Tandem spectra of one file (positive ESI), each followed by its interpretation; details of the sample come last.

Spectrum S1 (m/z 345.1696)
• 109.101(6) C8H13+
• 157.101(6) C12H13+ loss of C8H12O5
• 202.078(80)
• 203.084(17)
• 211.112(6) C15H15O+ loss of C5H10O4
• 225.128(10) C16H17O+ loss of C4H8O4
• 239.143(9) C17H19O+ loss of C3H6O4
• 257.153(7) C17H21O2+ loss of C3H4O3
• 267.101(7) C17H15O3+ loss of C3H10O2
• 267.139(12) C18H19O2+ loss of C2H6O3
• 271.133(9) C17H19O3+ loss of C3H6O2
• 271.170(6) C18H23O2+ loss of C2H2O3
• 281.154(8) C19H21O2+ loss of CH2O2 + H2O
• 285.113(10) C17H17O4+ loss of C3H8O
• 285.148(17) C18H21O3+ loss of C2H4O2
• 299.164(17) C19H23O3+ loss of CH2O2
• 313.107(7)
• 313.143(10) C19H21O4+ loss of CH4O
• 317.174(7) C19H25O4+ loss of CO
• 327.159(15) C20H23O4+ loss of H2O
• 327.196(8)
• 345.169(100) C20H25O5+ precursor
Composition C20H25O5+; not identified further. Confidence 1.00. Retention time: 474 s.

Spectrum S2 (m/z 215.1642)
• 57.033(46) C3H5O+ loss of C9H18O2
• 81.070(16) C6H9+ loss of C6H14O3
• 85.065(9) C5H9O+ loss of C7H14O2
• 95.086(43) C7H11+ loss of C5H12O3
• 97.101(12) C7H13+ loss of C5H10O3
• 107.086(17) C8H11+ loss of C4H12O3
• 109.101(17) C8H13+ loss of C4H10O3
• 119.086(12) C9H11+ loss of C3H12O3
• 123.080(11)
• 133.101(9) C10H13+ loss of C2H10O3
• 137.096(10) C9H13O+ loss of C3H10O2
• 151.075(11)
• 151.148(26) C11H19+ loss of CH2O2 + H2O
• 161.133(33) C12H17+ loss of 3 H2O
• 169.159(11) C11H21O+ loss of CH2O2
• 173.096(9)
• 179.143(10) C12H19O+ loss of 2 H2O
• 187.112(10)
• 197.153(9) C12H21O2+ loss of H2O
• 202.078(61)
• 203.083(10)
• 215.164(100) C12H23O3+ precursor
C12H23O3+; most likely C12H22O3 as [M+H]+. No structure assigned. Confidence 0.93. Retention time: 468 s.

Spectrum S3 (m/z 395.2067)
• 109.065(7) C7H9O+
• 123.080(8)
• 161.096(7) C11H13O+
• 165.091(9) C10H13O2+
• 187.112(8) C13H15O+
• 202.078(100)
• 203.083(23)
• 215.107(8) C14H15O2+ loss of C7H16O5
• 229.122(7) C15H17O2+ loss of C6H14O5
• 233.118(8) C14H17O3+ loss of C7H14O4
• 243.137(7) C16H19O2+ loss of C5H12O5
• 257.118(10)
• 271.132(9)
• 275.128(8) C16H19O4+ loss of C5H12O3
• 285.149(8) C18H21O3+ loss of C3H10O4
• 303.123(10)
• 317.139(10) C18H21O5+ loss of C3H10O2
• 317.175(10) C19H25O4+ loss of C2H6O3
• 335.148(7)
• 363.141(8)
• 377.159(9)
• 395.206(24) C21H31O7+ precursor
Tentative composition C21H31O7+. Confidence 0.53. Retention time: 474 s.

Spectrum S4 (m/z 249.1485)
• 105.070(7) C8H9+ loss of C7H12O3
• 107.085(8) C8H11+ loss of C7H10O3
• 119.086(8) C9H11+ loss of C6H10O3
• 121.065(14) C8H9O+ loss of C7H12O2
• 133.101(9) C10H13+ loss of C5H8O3
• 147.117(8) C11H15+ loss of C4H6O3
• 161.096(10) C11H13O+ loss of C4H8O2
• 165.091(7) C10H13O2+ loss of C5H8O
• 171.117(7) C13H15+ loss of C2H6O3
• 175.112(11) C12H15O+ loss of C3H6O2
• 185.133(7) C14H17+ loss of CH2O2 + H2O
• 189.091(14) C12H13O2+ loss of C3H8O
• 189.127(18) C13H17O+ loss of C2H4O2
• 191.143(22) C13H19O+ loss of C2H2O2
• 202.078(56)
• 203.085(9)
• 203.143(13) C14H19O+ loss of CH2O2
• 217.086(8)
• 217.122(8) C14H17O2+ loss of CH4O
• 221.154(19) C14H21O2+ loss of CO
• 231.138(26) C15H19O2+ loss of H2O
• 249.148(100) C15H21O3+ precursor
C15H21O3+; most likely C15H20O3 as [M+H]+. No structure assigned. Confidence 0.91. Retention time: 486 s.

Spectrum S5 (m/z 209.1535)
• 71.049(15) C4H7O+ loss of C9H14O
• 93.070(13) C7H9+ loss of C6H12O2
• 95.049(33) C6H7O+ loss of C7H14O
• 107.086(22) C8H11+ loss of C5H10O2
• 111.044(43) C6H7O2+ loss of C7H14
• 121.101(31) C9H13+ loss of C4H8O2
• 123.081(14)
• 125.060(51) C7H9O2+ loss of C6H12
• 135.081(24) C9H11O+ loss of C4H10O
• 135.117(24) C10H15+ loss of C3H6O2
• 149.096(46) C10H13O+ loss of C3H8O
• 149.132(27) C11H17+ loss of C2H4O2
• 151.112(32) C10H15O+ loss of C3H6O
• 163.112(39) C11H15O+ loss of C2H6O
• 167.107(16) C10H15O2+ loss of C3H6
• 177.091(15)
• 181.101(21)
• 191.107(24)
• 191.143(30) C13H19O+ loss of H2O
• 202.078(91)
• 203.084(17)
• 209.153(100) C13H21O2+ precursor
Composition C13H21O2+; not identified further. Confidence 1.00. Retention time: 470 s.

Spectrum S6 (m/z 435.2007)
• 147.081(5) C10H11O+
• 151.076(4) C9H11O2+
• 173.096(5) C12H13O+
• 202.078(81)
• 203.083(12)
• 235.111(4) C17H15O+
• 297.149(4) C19H21O3+ loss of C4H10O5
• 325.143(4) C20H21O4+ loss of C3H10O4
• 325.180(4) C21H25O3+ loss of C2H6O5
• 343.153(4) C20H23O5+ loss of C3H8O3
• 357.170(10) C21H25O5+ loss of C2H6O3
• 371.186(4) C22H27O5+ loss of CH2O2 + H2O
• 375.143(4) C20H23O7+ loss of C3H8O
• 375.180(7) C21H27O6+ loss of C2H4O2
• 385.167(4)
• 385.198(4)
• 389.195(4) C22H29O6+ loss of CH2O2
• 399.180(6) C23H27O6+ loss of 2 H2O
• 403.176(8) C22H27O7+ loss of CH4O
• 403.210(5)
• 417.190(8) C23H29O7+ loss of H2O
• 435.200(100) C23H31O8+ precursor
Tentative composition C23H31O8+. This scan alone may not settle the call. Confidence 0.78. Retention time: 476 s.

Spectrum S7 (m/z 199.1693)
• 67.054(8) C5H7+ loss of C7H16O2
• 69.070(9) C5H9+ loss of C7H14O2
• 71.049(7) C4H7O+ loss of C8H16O
• 74.096(49)
• 81.070(29) C6H9+ loss of C6H14O2
• 83.086(16) C6H11+ loss of C6H12O2
• 93.070(9) C7H9+ loss of C5H14O2
• 95.085(13) C7H11+ loss of C5H12O2
• 100.076(16)
• 107.086(19) C8H11+ loss of C4H12O2
• 109.101(7) C8H13+ loss of C4H10O2
• 111.080(7) C7H11O+ loss of C5H12O
• 121.101(14) C9H13+ loss of C3H10O2
• 123.117(14) C9H15+ loss of C3H8O2
• 125.002(7)
• 143.085(10)
• 157.101(9)
• 163.148(19) C12H19+ loss of 2 H2O
• 167.034(8)
• 171.117(13)
• 176.013(8)
• 199.169(100) C12H23O2+ precursor
C12H23O2+; most likely C12H22O2 as [M+H]+. No structure assigned. Confidence 0.83. Retention time: 484 s.

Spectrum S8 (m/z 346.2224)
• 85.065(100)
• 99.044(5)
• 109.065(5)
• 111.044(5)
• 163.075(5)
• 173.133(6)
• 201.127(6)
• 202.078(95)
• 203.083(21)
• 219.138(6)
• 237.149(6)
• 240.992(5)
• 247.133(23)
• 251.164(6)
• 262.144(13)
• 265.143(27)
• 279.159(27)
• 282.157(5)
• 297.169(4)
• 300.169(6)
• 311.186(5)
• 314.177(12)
By mass alone: 111.044 C6H7O2+, 99.044 C5H7O2+, 85.065 C5H9O+. Retention time: 475 s.

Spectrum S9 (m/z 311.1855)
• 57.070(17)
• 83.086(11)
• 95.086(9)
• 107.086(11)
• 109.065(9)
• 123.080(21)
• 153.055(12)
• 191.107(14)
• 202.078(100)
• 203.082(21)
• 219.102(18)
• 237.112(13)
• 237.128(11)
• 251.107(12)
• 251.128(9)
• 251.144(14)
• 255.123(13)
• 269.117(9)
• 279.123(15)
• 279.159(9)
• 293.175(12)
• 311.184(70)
Tentative composition C17H27O5+. Another ion of the same compound would help confirm this. Retention time: 485 s.

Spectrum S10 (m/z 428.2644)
• 83.049(23) C5H7O+
• 95.049(16) C6H7O+
• 95.086(15) C7H11+
• 109.065(20) C7H9O+
• 123.080(16)
• 133.101(13) C10H13+
• 139.112(11) C9H15O+
• 157.086(20) C8H13O3+
• 165.091(86) C10H13O2+
• 175.112(14) C12H15O+
• 179.143(11) C12H19O+
• 197.117(94) C11H17O3+
• 202.078(100)
• 203.085(19)
• 214.144(23) C11H20NO3+
• 215.128(11) C11H19O4+
• 221.118(13) C13H17O3+
• 254.175(18) C14H24NO3+ loss of C8H14O4
• 285.186(17) C19H25O2+ loss of C3H13NO5
• 317.211(18) C20H29O3+ loss of C2H9NO4
• 360.217(10) C21H30NO4+ loss of CH8O3
• 392.242(19) C22H34NO5+ loss of 2 H2O
C22H38NO7+; most likely C22H37NO7 as [M+H]+. No structure assigned. Confidence 0.86. Retention time: 473 s.

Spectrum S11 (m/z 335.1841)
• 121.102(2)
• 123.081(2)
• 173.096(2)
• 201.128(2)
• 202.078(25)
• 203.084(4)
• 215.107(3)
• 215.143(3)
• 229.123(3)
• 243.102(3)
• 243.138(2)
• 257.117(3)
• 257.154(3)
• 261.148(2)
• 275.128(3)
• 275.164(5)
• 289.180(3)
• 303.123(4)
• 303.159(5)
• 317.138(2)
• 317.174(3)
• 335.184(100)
Mass differences fit H2O to 317.174, CH4O to 303.159, C2H4O2 to 275.164. Retention time: 484 s.

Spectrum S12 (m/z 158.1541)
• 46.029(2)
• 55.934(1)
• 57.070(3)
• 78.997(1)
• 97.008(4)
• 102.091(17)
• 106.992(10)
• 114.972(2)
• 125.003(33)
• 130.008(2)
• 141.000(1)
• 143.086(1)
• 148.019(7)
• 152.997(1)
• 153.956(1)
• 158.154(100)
C9H20NO+; most likely C9H19NO as [M+H]+. No structure assigned. Retention time: 473 s.

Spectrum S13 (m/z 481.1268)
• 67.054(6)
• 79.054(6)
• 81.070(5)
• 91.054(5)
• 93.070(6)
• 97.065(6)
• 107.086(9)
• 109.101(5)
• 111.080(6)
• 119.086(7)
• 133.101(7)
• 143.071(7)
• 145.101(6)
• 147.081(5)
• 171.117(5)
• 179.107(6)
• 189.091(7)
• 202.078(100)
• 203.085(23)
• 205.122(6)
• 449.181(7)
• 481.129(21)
Formula candidates: C21H25N2O9S+, score 0.09. By mass alone: 171.117 C13H15+, 145.101 C11H13+, 143.071 C7H11O3+, 133.101 C10H13+, 119.086 C9H11+, 111.080 C7H11O+, 109.101 C8H13+, 107.086 C8H11+, 97.065 C6H9O+, 93.070 C7H9+, 91.054 C7H7+, 79.054 C6H7+, 67.054 C5H7+. Retention time: 485 s.

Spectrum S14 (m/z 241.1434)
• 95.086(11) C7H11+ loss of C6H10O4
• 107.086(16) C8H11+ loss of C5H10O4
• 121.101(20) C9H13+ loss of C4H8O4
• 123.081(12)
• 125.060(16) C7H9O2+ loss of C6H12O2
• 135.117(15) C10H15+ loss of C3H6O4
• 149.096(12) C10H13O+ loss of C3H8O3
• 163.112(32) C11H15O+ loss of C2H6O3
• 177.128(13) C12H17O+ loss of CH2O2 + H2O
• 181.086(18) C10H13O3+ loss of C3H8O
• 181.122(19) C11H17O2+ loss of C2H4O2
• 191.107(15) C12H15O2+ loss of CH6O2
• 195.117(12)
• 199.112(11)
• 202.078(100)
• 203.085(17)
• 205.122(27) C13H17O2+ loss of 2 H2O
• 209.117(22) C12H17O3+ loss of CH4O
• 213.127(17)
• 223.133(29) C13H19O3+ loss of H2O
• 223.169(18)
• 241.143(33) C13H21O4+ precursor
C13H21O4+; most likely C13H20O4 as [M+H]+. No structure assigned. Confidence 0.89. Retention time: 472 s.

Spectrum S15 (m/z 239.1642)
• 81.070(18) C6H9+ loss of C8H14O3
• 95.049(58) C6H7O+ loss of C8H16O2
• 95.085(22) C7H11+ loss of C7H12O3
• 97.065(18) C6H9O+ loss of C8H14O2
• 107.085(16) C8H11+ loss of C6H12O3
• 109.065(24) C7H9O+ loss of C7H14O2
• 109.101(36) C8H13+ loss of C6H10O3
• 119.085(26) C9H11+ loss of C5H12O3
• 121.101(21) C9H13+ loss of C5H10O3
• 123.080(33)
• 137.096(20) C9H13O+ loss of C5H10O2
• 147.117(21) C11H15+ loss of C3H8O3
• 161.132(18) C12H17+ loss of C2H6O3
• 165.091(18) C10H13O2+ loss of C4H10O
• 175.148(34) C13H19+ loss of CH2O2 + H2O
• 179.107(41) C11H15O2+ loss of C3H8O
• 202.078(84)
• 203.085(18)
• 207.102(100)
• 207.138(95) C13H19O2+ loss of CH4O
• 221.153(26) C14H21O2+ loss of H2O
• 239.164(84) C14H23O3+ precursor
C14H23O3+; most likely C14H22O3 as [M+H]+. No structure assigned. Confidence 0.85. Retention time: 475 s.

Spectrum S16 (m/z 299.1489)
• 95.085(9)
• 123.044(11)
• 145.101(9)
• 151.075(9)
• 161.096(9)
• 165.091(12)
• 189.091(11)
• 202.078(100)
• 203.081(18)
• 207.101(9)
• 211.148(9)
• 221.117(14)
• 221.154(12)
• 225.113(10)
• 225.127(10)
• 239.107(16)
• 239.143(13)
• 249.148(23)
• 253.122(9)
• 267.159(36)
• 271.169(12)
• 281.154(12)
By mass alone: 165.091 C10H13O2+, 151.075 C9H11O2+, 145.101 C11H13+, 123.044 C7H7O2+, 95.085 C7H11+. Retention time: 479 s.

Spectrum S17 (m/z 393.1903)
• 109.065(6) C7H9O+
• 121.101(7) C9H13+
• 133.101(7) C10H13+
• 157.101(5) C12H13+
• 159.117(6) C12H15+
• 199.112(7) C14H15O+ loss of C7H14O6
• 202.078(100)
• 203.082(17)
• 241.086(7)
• 245.118(8) C15H17O3+ loss of C6H12O4
• 255.138(8) C17H19O2+ loss of C4H10O5
• 273.148(6) C17H21O3+ loss of C4H8O4
• 301.144(13) C18H21O4+ loss of C3H8O3
• 315.159(13) C19H23O4+ loss of C2H6O3
• 319.154(8) C18H23O5+ loss of C3H6O2
• 333.167(13)
• 343.154(9) C20H23O5+ loss of CH6O2
• 347.186(7)
• 361.165(13) C20H25O6+ loss of CH4O
• 375.181(15) C21H27O6+ loss of H2O
• 375.218(8)
• 393.189(79) C21H29O7+ precursor
C21H29O7+; most likely C21H28O7 as [M+H]+. No structure assigned. Confidence 0.71. Retention time: 482 s.

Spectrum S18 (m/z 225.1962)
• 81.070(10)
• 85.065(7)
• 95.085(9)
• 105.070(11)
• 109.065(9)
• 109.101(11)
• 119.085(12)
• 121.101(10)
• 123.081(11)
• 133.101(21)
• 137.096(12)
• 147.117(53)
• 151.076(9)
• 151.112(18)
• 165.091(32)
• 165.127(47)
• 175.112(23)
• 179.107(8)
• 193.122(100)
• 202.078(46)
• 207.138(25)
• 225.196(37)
Tentative composition C13H25N2O+. Another ion of the same compound would help confirm this. Retention time: 469 s.

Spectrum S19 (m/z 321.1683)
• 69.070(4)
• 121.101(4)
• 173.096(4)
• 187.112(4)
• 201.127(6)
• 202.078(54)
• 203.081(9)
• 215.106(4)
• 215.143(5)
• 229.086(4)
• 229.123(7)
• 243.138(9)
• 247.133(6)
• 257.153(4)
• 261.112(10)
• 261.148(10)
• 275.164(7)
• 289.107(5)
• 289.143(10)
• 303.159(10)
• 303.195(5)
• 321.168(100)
Tentative composition C16H26NaO5+. Another ion of the same compound would help confirm this. Retention time: 481 s.

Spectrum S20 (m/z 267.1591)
• 95.086(12) C7H11+ loss of C8H12O4
• 111.044(25) C6H7O2+ loss of C9H16O2
• 119.086(13) C9H11+ loss of C6H12O4
• 121.101(12) C9H13+ loss of C6H10O4
• 123.080(14)
• 133.101(13) C10H13+ loss of C5H10O4
• 147.081(13) C10H11O+ loss of C5H12O3
• 147.117(10) C11H15+ loss of C4H8O4
• 165.127(10) C11H17O+ loss of C4H6O3
• 171.117(17) C13H15+ loss of C2H8O4
• 185.133(29) C14H17+ loss of CH6O4
• 189.128(12) C13H17O+ loss of C2H6O3
• 202.078(59)
• 203.083(13)
• 203.143(21) C14H19O+ loss of CH2O2 + H2O
• 207.102(15) C12H15O3+ loss of C3H8O
• 213.127(22) C15H17O+ loss of 3 H2O
• 221.154(62) C14H21O2+ loss of CH2O2
• 231.138(45) C15H19O2+ loss of 2 H2O
• 239.164(14) C14H23O3+ loss of CO
• 249.149(100) C15H21O3+ loss of H2O
• 267.159(62) C15H23O4+ precursor
C15H23O4+; most likely C15H22O4 as [M+H]+. No structure assigned. Confidence 0.88. Retention time: 486 s.

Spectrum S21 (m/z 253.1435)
• 85.065(16) C5H9O+ loss of C9H12O3
• 93.070(15) C7H9+ loss of C7H12O4
• 95.085(23) C7H11+ loss of C7H10O4
• 107.086(18) C8H11+ loss of C6H10O4
• 109.101(17) C8H13+ loss of C6H8O4
• 133.101(15) C10H13+ loss of C4H8O4
• 135.117(16) C10H15+ loss of C4H6O4
• 147.117(22) C11H15+ loss of C3H6O4
• 149.096(18) C10H13O+ loss of C4H8O3
• 151.112(16) C10H15O+ loss of C4H6O3
• 175.112(22) C12H15O+ loss of C2H6O3
• 177.127(45) C12H17O+ loss of C2H4O3
• 179.107(21) C11H15O2+ loss of C3H6O2
• 189.164(23)
• 193.123(28) C12H17O2+ loss of C2H4O2
• 202.078(100)
• 203.081(19)
• 221.117(80) C13H17O3+ loss of CH4O
• 225.185(48)
• 229.894(15)
• 235.169(17)
• 253.143(82) C14H21O4+ precursor
Composition C14H21O4+; not identified further. Confidence 1.00. Retention time: 473 s.

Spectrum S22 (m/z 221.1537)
• 93.070(15) C7H9+ loss of C7H12O2
• 105.070(10) C8H9+ loss of C6H12O2
• 107.085(10) C8H11+ loss of C6H10O2
• 119.086(23) C9H11+ loss of C5H10O2
• 121.101(10) C9H13+ loss of C5H8O2
• 123.080(11)
• 133.101(19) C10H13+ loss of C4H8O2
• 147.080(12) C10H11O+ loss of C4H10O
• 147.117(14) C11H15+ loss of C3H6O2
• 161.096(44) C11H13O+ loss of C3H8O
• 161.133(19) C12H17+ loss of C2H4O2
• 163.112(8) C11H15O+ loss of C3H6O
• 175.112(12) C12H15O+ loss of C2H6O
• 175.148(20) C13H19+ loss of CH2O2
• 185.133(11) C14H17+ loss of 2 H2O
• 189.091(16)
• 193.159(11) C13H21O+ loss of CO
• 198.018(8)
• 202.078(53)
• 203.107(11)
• 203.143(24) C14H19O+ loss of H2O
• 221.153(100) C14H21O2+ precursor
Composition C14H21O2+; not identified further. Confidence 1.00. Retention time: 478 s.

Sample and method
Listed for the study as a whole: Synechococcus, environmental samples
Acquired on: Orbitrap Exploris 480
Run details: method: Pos mode, MS2, Orbitrap Exploris 480, C18; material: marine DOM extract only
Dataset: DOM Interlab Ring Trial LCMS - Lab 26
Accession: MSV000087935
